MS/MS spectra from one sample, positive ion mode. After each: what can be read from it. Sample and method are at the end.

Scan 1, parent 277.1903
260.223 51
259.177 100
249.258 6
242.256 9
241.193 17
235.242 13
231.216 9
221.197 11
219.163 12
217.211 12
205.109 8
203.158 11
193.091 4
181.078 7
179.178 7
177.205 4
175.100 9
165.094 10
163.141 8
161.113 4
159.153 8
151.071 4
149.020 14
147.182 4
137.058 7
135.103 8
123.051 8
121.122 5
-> Best ion formula, uncertain: C16H25N2O2+. RT = 370 s

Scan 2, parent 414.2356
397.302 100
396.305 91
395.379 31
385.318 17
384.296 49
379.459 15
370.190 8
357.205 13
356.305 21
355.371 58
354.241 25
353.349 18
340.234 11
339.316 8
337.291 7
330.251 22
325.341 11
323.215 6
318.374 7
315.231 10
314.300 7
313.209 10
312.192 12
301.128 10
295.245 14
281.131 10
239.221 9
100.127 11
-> Best ion formula, uncertain: C21H33N3NaO4+. This ion alone may not settle the call. Some main peaks are unassigned, so the spectrum may be mixed. RT = 390 s

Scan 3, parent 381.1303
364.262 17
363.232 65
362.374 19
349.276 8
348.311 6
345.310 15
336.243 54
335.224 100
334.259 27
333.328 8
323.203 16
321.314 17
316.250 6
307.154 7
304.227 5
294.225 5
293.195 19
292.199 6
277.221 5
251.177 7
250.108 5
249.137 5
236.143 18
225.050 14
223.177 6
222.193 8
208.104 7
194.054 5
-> Best ion formula, uncertain: C20H22NaO6+. A better scan would help confirm this. Some main peaks are unassigned, so the spectrum may be mixed. RT = 355 s

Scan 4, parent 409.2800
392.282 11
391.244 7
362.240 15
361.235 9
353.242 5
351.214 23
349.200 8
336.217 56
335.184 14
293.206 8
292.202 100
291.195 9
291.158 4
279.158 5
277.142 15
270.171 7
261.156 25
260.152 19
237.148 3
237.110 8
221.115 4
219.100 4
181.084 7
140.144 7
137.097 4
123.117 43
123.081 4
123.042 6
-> Best ion formula, uncertain: C21H37N4O4+. This ion alone may not settle the call. Estimated probability 0.51. RT = 367 s

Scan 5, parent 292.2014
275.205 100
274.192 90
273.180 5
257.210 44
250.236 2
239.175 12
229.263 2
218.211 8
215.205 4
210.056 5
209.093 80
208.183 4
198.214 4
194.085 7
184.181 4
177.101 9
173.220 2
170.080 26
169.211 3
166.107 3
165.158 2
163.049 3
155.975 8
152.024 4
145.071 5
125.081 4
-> Mass differences fit H2O to 274.192. Best ion formula, uncertain: C16H26N3O2+. A better scan would help confirm this. Some main peaks are unassigned, so the spectrum may be mixed. RT = 347 s

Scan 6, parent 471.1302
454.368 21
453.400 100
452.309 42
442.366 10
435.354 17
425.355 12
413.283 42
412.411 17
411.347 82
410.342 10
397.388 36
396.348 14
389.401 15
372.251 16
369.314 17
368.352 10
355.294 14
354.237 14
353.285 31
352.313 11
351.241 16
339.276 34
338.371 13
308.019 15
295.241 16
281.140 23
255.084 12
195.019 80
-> Best ion formula, uncertain: C19H30NaO8P2+. This ion alone may not settle the call. Some main peaks are unassigned, so the spectrum may be mixed. RT = 389 s

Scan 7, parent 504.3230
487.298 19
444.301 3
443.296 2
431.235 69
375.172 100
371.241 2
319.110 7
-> Mass differences fit NH3 to 487.298. Peaks explained: 487.298 C29H44O4P+, 431.235 C25H36O4P+, 375.172 C21H28O4P+, 319.110 C17H20O4P+. Best ion formula, uncertain: C29H47NO4P+. Estimated probability 0.59. RT = 371 s.
Chance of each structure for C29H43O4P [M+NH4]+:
- 0.47 CC(C)(C)c1cc2c(c(C(C)(C)C)c1)OP(=O)(O)Oc1c(cc(C(C)(C)C)cc1C(C)(C)C)C2
- 0.53 something else

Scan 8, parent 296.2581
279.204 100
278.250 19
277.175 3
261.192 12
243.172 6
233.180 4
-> Mass differences fit H2O to 278.250. Best ion formula, uncertain: C18H34NO2+. A better scan would help confirm this. Some main peaks are unassigned, so the spectrum may be mixed. RT = 377 s

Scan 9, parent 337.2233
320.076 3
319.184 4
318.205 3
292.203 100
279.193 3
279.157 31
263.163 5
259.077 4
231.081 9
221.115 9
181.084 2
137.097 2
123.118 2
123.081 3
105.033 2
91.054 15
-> Mass differences fit CH3NO to 292.203. Small ions: 91.054 C7H7+. No formula scored well. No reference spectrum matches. RT = 343 s

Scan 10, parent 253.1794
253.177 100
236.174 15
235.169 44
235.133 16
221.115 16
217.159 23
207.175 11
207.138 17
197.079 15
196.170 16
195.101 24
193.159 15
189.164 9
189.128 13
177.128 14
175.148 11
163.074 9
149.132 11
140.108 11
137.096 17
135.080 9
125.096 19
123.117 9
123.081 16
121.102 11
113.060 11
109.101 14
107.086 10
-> Mass differences fit H2O to 235.169, 2 H2O to 217.159, C2H6O to 207.138, C2H4O2 to 193.159. Small ions: 137.096 C9H13O+, 125.096 C8H13O+, 123.081 C8H11O+, 113.060 C6H9O2+, 109.101 C8H13+. No formula scored well. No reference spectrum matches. RT = 352 s

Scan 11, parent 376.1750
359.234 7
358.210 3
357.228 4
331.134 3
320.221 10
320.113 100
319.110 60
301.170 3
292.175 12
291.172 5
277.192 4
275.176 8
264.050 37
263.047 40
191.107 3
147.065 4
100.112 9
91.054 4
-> Mass differences fit C4H8 to 320.113. Best ion formula, uncertain: C20H26NO6+. A better scan would help confirm this. Estimated probability 0.80. RT = 355 s

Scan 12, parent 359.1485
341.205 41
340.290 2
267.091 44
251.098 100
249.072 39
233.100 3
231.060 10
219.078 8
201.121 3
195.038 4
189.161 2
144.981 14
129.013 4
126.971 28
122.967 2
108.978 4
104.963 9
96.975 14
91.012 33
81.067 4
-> Best ion formula, uncertain: C20H23O6+. A better scan would help confirm this. Some main peaks are unassigned, so the spectrum may be mixed. RT = 357 s

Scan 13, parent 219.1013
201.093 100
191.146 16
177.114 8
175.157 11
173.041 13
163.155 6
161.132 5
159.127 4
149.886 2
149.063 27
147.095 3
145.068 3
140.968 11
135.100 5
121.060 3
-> Mass differences fit H2O to 201.093. Ion formula C13H15O3+; adduct and structure open. A better scan would help confirm this. RT = 384 s

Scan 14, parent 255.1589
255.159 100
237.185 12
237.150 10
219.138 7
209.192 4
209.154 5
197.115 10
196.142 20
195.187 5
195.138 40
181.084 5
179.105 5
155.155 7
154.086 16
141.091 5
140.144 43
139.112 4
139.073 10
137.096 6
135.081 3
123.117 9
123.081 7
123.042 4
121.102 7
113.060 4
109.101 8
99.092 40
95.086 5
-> Mass differences fit H2O to 237.150, C2H4O2 to 195.138, C5H8O4 to 123.117, C6H10O4 to 109.101. Best ion formula, uncertain: C14H23O4+. A better scan would help confirm this. RT = 344 s

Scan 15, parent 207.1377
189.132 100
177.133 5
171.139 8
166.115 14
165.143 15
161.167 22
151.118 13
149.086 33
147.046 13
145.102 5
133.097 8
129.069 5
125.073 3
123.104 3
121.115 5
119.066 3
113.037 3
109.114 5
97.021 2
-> Peaks explained: 145.102 C11H13+, 129.069 C10H9+. Best ion formula, uncertain: C13H19O2+. Some main peaks are unassigned, so the spectrum may be mixed. RT = 335 s

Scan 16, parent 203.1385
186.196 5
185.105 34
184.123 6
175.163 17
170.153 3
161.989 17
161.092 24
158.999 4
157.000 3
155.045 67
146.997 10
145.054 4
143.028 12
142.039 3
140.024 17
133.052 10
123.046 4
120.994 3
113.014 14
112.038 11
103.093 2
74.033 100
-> Mass differences fit C3H6 to 161.092. Best ion formula, uncertain: C9H19N2O3+. A better scan would help confirm this. Some main peaks are unassigned, so the spectrum may be mixed. RT = 375 s

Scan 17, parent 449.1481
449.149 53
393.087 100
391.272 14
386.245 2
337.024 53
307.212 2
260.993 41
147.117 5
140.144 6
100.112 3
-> Mass differences fit C4H8 to 393.087. Best ion formula, uncertain: C19H31O8P2+. A better scan would help confirm this. Estimated probability 0.71. RT = 379 s.
Chance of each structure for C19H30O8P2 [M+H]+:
- 0.32 CC(C)(C)c1ccc(OP2(=O)OCC3(COP(=O)(O)OC3)CO2)c(C(C)(C)C)c1
- 0.68 something else

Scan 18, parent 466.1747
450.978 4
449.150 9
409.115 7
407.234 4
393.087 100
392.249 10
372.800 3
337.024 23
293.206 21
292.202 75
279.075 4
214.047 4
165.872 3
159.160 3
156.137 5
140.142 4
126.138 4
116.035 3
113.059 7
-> No formula scored well. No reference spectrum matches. RT = 382 s

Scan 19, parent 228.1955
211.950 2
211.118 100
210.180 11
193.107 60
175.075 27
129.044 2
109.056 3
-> Best ion formula, uncertain: C13H26NO2+. A better scan would help confirm this. Some main peaks are unassigned, so the spectrum may be mixed. RT = 350 s

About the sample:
Species: Homo sapiens
Mass spectrometer: LTQ Orbitrap Velos
Study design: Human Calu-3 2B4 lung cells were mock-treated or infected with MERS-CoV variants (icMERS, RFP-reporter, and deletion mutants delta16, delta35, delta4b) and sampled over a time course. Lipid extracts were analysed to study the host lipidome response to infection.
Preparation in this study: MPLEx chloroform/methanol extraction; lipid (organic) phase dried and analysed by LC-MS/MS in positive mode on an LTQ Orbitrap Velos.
Method: lipidomics, positive mode
Material: Calu-3 2B4 cells
Treatment: MERS-CoV delta4b mutant infection
Time: 12 hours
Project: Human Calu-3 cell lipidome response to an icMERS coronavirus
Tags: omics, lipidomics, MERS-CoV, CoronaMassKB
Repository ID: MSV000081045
